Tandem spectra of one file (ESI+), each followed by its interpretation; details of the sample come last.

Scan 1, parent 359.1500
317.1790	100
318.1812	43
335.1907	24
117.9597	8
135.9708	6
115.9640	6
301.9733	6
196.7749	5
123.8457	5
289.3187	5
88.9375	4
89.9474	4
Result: The ion is C20H23O6+. May be an in-source fragment. Some main peaks are unassigned, so the spectrum may be mixed. Observed at 449 s.

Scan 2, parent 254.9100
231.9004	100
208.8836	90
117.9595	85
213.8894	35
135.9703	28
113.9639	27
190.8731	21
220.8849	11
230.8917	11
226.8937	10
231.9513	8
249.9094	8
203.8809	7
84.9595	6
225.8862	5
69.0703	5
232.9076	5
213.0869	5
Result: Likely inorganic or metal-containing ion. Confidence 0.80. Observed at 713 s.

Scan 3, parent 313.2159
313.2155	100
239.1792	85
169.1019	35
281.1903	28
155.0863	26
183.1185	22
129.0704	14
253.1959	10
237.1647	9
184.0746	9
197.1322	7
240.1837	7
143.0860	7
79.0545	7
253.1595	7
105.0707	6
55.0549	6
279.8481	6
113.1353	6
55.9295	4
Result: Best ion formula, uncertain: C21H29O2+. Confidence 0.78. Observed at 357 s.
Assigned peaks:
- 313.2155 C21H29O2+ precursor
- 281.1903 C20H25O+ loss of CH4O
- 253.1959 C19H25+ loss of C2H4O2
- 253.1595 C18H21O+ loss of C3H8O
- 239.1792 C18H23+ loss of C3H6O2
- 237.1647 C18H21+ loss of C3H8O2
- 197.1322 C15H17+
- 169.1019 C13H13+
- 155.0863 C12H11+
- 143.0860 C11H11+
- 129.0704 C10H9+
- 105.0707 C8H9+
- 79.0545 C6H7+
- 55.0549 C4H7+

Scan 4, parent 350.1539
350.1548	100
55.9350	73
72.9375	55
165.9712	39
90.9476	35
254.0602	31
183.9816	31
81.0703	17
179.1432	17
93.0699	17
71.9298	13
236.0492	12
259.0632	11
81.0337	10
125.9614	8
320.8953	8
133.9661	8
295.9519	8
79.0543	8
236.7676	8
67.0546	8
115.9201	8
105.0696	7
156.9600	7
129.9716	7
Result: Low-mass fragments fit 105.0696 C8H9+, 93.0699 C7H9+, 81.0703 C6H9+, 81.0337 C5H5O+, 79.0543 C6H7+, 67.0546 C5H7+. No confident formula. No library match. Observed at 381 s.

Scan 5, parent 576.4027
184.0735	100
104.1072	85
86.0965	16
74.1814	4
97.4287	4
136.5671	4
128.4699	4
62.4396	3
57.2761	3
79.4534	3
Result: Probably LPC 22:2, C30H58NO7P, as [M+H]+. Confidence 0.82. Observed at 430 s.
Assigned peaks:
- 184.0735 C5H15NO4P+
- 104.1072 C5H14NO+
- 86.0965 C5H12N+

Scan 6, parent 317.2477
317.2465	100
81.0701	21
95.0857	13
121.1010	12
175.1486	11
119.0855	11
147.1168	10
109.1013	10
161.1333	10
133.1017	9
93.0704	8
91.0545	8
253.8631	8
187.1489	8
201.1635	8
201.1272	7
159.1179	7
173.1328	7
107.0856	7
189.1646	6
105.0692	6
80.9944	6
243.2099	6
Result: A weak lead: FA 20:5 methyl ester, C21H32O2, [M+H]+. Confidence 0.64. Observed at 504 s.
Assigned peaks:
- 317.2465 C21H33O2+ precursor
- 243.2099 C18H27+ loss of C3H6O2
- 201.1635 C15H21+
- 201.1272 C14H17O+
- 189.1646 C14H21+
- 187.1489 C14H19+
- 175.1486 C13H19+
- 173.1328 C13H17+
- 161.1333 C12H17+
- 159.1179 C12H15+
- 147.1168 C11H15+
- 133.1017 C10H13+
- 121.1010 C9H13+
- 119.0855 C9H11+
- 109.1013 C8H13+
- 107.0856 C8H11+
- 105.0692 C8H9+
- 95.0857 C7H11+
- 93.0704 C7H9+
- 91.0545 C7H7+
- 81.0701 C6H9+

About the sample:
Sample origin: Mus musculus
Instrument: Q Exactive
This injection: material: uterus; method: C18 reverse phase, positive ESI, Q Exactive; sex: female; extract: methanol-water (1:1)
Title: ABX 3D Mouse Plates 17-21
MassIVE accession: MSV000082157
